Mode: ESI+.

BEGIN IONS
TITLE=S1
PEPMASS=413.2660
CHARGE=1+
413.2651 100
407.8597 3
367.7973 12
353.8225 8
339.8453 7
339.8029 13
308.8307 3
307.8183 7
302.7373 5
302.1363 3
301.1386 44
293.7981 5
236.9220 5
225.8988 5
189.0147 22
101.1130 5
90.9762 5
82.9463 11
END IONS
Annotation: The ion is C24H38NaO4+.

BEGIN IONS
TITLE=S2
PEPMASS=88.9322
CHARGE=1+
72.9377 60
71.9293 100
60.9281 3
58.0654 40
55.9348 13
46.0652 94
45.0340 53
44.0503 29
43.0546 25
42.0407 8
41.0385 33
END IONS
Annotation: Probably not a sample metabolite as such: iron adduct ion, FeHO2+. (p = 0.97).

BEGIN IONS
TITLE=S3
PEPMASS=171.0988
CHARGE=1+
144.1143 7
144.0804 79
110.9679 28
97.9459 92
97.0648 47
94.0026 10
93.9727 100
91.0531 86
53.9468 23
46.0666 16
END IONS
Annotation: Low-mass fragments fit 97.0648 C6H9O+.

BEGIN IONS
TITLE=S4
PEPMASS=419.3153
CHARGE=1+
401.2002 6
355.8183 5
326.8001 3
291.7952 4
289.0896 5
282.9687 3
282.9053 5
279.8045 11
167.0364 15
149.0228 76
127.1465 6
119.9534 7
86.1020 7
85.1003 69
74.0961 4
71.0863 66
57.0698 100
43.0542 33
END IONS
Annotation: Tentative composition C26H43O4+. The call may need more than this one scan. (p = 0.74).
Fragment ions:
  149.0228 C8H5O3+
  85.1003 C6H13+
  71.0863 C5H11+
  57.0698 C4H9+
  43.0542 C3H7+

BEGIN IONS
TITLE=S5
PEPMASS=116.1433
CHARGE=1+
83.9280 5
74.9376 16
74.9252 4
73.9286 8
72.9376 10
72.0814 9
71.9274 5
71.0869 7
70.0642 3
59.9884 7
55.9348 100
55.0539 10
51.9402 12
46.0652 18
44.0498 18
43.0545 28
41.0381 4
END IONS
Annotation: Ion C7H18N+, likely [M+H]+ of C7H17N; structure open. Some main peaks are unassigned, so the spectrum may be mixed.

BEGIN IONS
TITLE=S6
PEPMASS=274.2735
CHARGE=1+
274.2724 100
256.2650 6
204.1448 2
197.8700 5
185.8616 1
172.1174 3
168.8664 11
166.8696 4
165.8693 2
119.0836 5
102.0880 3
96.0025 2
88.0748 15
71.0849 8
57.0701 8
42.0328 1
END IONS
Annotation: [M+H]+ of C16H35NO2; a weak lead is Lauryldiethanolamine, CCCCCCCCCCCCN(CCO)CCO or something close to it.

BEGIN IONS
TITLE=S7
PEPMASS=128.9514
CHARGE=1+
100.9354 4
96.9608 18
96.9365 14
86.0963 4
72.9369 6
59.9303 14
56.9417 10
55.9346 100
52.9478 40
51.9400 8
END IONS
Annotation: Likely inorganic or metal-containing ion. (p = 0.80).

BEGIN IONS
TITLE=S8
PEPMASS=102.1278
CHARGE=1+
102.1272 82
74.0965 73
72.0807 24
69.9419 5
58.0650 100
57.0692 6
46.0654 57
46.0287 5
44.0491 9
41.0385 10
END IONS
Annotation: Likely Triethylamine, CCN(CC)CC (C6H15N, [M+H]+). Likely class: Organonitrogen compounds. (p = 0.80).
Ranked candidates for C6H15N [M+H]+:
  Triethylamine, CCN(CC)CC (0.80)
  something else (0.20)
Fragment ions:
  102.1272 C6H16N+ precursor
  74.0965 C4H12N+ (C2H4 lost)
  72.0807 C4H10N+ (C2H6 lost)
  58.0650 C3H8N+ (C3H8 lost)
  57.0692 C4H9+ (C2H7N lost)
  46.0654 C2H8N+ (C4H8 lost)
  44.0491 C2H6N+ (C4H10 lost)
  41.0385 C3H5+ (C3H11N lost)

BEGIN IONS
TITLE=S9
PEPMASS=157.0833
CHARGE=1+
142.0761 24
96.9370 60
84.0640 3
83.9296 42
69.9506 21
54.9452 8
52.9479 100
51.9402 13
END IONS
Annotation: Likely inorganic or metal-containing ion. (p = 0.80).

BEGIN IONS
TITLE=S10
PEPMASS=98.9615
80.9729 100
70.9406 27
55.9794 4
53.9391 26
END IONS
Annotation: Likely inorganic or metal-containing ion. (p = 0.80).

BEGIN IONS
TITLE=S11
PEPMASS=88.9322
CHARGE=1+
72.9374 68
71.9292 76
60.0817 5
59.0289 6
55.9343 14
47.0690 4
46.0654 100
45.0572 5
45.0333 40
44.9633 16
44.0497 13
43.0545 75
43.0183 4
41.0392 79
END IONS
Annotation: Probably not a sample metabolite as such: iron adduct ion, FeHO2+. (p = 0.97).

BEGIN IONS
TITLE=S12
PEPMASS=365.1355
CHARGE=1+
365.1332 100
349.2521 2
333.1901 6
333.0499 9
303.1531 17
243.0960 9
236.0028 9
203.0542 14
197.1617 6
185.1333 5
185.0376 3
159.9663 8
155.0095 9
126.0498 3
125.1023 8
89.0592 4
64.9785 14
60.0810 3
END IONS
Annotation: Low-mass fragments fit 89.0592 C4H9O2+, 60.0810 C3H10N+. Possible markers: 89.0592 (polyethylene glycol unit).

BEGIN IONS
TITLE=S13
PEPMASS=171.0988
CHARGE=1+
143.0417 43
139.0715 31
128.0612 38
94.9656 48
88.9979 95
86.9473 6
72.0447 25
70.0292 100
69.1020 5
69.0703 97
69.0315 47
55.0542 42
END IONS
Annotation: Neutral losses: CH4O to 139.0715.

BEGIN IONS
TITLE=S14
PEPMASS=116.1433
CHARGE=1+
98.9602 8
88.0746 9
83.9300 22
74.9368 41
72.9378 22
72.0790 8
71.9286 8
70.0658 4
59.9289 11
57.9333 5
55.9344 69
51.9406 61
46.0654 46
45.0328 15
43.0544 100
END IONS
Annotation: Ion C7H18N+, likely [M+H]+ of C7H17N; structure open. Some main peaks are unassigned, so the spectrum may be mixed.

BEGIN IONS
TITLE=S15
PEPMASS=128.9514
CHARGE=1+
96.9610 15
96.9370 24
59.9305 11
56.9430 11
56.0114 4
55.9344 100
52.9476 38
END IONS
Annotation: Likely inorganic or metal-containing ion. (p = 0.80).

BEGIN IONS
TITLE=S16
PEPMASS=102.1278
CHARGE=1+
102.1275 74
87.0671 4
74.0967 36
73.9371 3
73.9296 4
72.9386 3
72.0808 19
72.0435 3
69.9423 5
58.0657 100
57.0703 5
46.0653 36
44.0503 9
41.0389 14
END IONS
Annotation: Likely Triethylamine, CCN(CC)CC (C6H15N, [M+H]+). (p = 0.80).
Ranked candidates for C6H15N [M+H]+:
  Triethylamine, CCN(CC)CC (0.80)
  something else (0.20)
Fragment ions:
  102.1275 C6H16N+ precursor
  74.0967 C4H12N+ (C2H4 lost)
  72.0808 C4H10N+ (C2H6 lost)
  58.0657 C3H8N+ (C3H8 lost)
  57.0703 C4H9+ (C2H7N lost)
  46.0653 C2H8N+ (C4H8 lost)
  44.0503 C2H6N+ (C4H10 lost)
  41.0389 C3H5+ (C3H11N lost)

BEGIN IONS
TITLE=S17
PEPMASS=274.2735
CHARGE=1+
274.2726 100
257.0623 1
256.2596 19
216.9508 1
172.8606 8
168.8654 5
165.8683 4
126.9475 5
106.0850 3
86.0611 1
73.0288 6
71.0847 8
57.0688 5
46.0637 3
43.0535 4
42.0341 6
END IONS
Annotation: Ion C16H36NO2+, likely [M+H]+ of C16H35NO2; structure open.

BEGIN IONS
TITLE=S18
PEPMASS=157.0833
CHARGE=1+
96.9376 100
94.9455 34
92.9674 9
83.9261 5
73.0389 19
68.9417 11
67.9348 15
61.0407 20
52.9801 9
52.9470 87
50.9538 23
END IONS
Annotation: Likely inorganic or metal-containing ion. (p = 0.80).

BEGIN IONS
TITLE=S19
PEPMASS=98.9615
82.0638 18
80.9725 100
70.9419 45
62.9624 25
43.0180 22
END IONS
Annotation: Likely inorganic or metal-containing ion. (p = 0.80).

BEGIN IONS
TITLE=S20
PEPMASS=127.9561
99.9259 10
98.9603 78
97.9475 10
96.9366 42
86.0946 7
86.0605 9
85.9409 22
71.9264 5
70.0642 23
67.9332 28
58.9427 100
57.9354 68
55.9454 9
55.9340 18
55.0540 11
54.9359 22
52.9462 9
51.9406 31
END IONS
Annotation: Likely inorganic or metal-containing ion. (p = 0.80).

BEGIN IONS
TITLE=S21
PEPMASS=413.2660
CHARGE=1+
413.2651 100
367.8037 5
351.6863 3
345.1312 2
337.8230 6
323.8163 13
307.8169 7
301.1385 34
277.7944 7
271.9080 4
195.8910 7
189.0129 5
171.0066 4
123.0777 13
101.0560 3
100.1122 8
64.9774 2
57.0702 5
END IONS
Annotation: The ion is C24H38NaO4+.

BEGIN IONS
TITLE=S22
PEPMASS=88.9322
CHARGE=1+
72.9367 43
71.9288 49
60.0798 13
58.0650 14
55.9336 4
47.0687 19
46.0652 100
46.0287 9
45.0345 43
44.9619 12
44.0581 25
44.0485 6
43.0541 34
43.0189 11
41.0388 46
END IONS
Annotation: Probably not a sample metabolite as such: iron adduct ion, FeHO2+. (p = 0.97).

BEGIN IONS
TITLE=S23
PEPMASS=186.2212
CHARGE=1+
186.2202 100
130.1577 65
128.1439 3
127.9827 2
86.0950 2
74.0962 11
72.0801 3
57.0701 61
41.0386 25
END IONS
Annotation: Tentative composition C12H28N+. The call may need more than this one scan. (p = 0.83).
Fragment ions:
  186.2202 C12H28N+ precursor
  128.1439 C8H18N+ (C4H10 lost)
  74.0962 C4H12N+
  72.0801 C4H10N+
  57.0701 C4H9+
  41.0386 C3H5+

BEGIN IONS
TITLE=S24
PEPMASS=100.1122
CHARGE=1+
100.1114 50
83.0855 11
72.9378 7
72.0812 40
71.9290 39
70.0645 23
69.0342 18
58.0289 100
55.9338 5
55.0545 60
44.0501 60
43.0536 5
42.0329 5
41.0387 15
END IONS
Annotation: Ion C6H14N+, likely [M+H]+ of C6H13N; structure open. (p = 0.96).
Ranked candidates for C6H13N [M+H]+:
  CC1CCCCN1 (0.13)
  Cyclohexylamine, NC1CCCCC1 (0.06)
  2,5-dimethylpyrrolidine, CC1CCC(C)N1 (0.03)
  something else (0.78)
Fragment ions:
  100.1114 C6H14N+ precursor
  83.0855 C6H11+ (NH3 lost)
  72.0812 C4H10N+ (C2H4 lost)
  70.0645 C4H8N+ (C2H6 lost)
  55.0545 C4H7+ (C2H7N lost)
  44.0501 C2H6N+ (C4H8 lost)
  43.0536 C3H7+ (C3H7N lost)
  42.0329 C2H4N+ (C4H10 lost)
  41.0387 C3H5+ (C3H9N lost)

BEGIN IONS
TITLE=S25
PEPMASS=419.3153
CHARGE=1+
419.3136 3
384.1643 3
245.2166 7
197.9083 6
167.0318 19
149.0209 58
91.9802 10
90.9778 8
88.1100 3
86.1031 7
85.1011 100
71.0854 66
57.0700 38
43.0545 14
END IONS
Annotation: Tentative composition C26H43O4+. The call may need more than this one scan. (p = 0.75).
Ranked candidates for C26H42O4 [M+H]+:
  Diisononyl phthalate, CC(C)CCCCCCOC(=O)c1ccccc1C(=O)OCCCCCCC(C)C (0.19)
  Maxacalcitol, C=C1C(=CC=C2CCCC3(C)C2CCC3C(C)OCCC(C)(C)O)CC(O)CC1O (0.15)
  Bis(3,5,5-trimethylhexyl) phthalate, CC(CCOC(=O)c1ccccc1C(=O)OCCC(C)CC(C)(C)C)CC(C)(C)C (0.06)
  Dinonyl phthalate, CCCCCCCCCOC(=O)c1ccccc1C(=O)OCCCCCCCCC (0.04)
  something else (0.56)
Fragment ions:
  419.3136 C26H43O4+ precursor
  85.1011 C6H13+
  71.0854 C5H11+
  57.0700 C4H9+
  43.0545 C3H7+

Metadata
Sample origin: Homo sapiens
Instrument: 6545 Q-TOF LC/MS
Dataset: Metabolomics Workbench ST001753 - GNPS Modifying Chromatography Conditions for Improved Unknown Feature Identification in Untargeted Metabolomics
Tags: GNPS
